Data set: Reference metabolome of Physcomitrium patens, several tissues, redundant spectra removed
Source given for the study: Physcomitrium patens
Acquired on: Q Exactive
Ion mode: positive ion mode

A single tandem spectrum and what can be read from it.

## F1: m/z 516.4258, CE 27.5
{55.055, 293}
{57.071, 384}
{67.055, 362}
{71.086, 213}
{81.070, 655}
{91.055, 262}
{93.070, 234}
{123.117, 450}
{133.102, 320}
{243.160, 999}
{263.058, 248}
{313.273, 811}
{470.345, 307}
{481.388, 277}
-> Best ion formula, uncertain: C29H58NO6+.
Peak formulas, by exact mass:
243.160 = C13H23O4+
133.102 = C10H13+
123.117 = C9H15+
93.070 = C7H9+
91.055 = C7H7+
81.070 = C6H9+
71.086 = C5H11+
67.055 = C5H7+
57.071 = C4H9+
55.055 = C4H7+
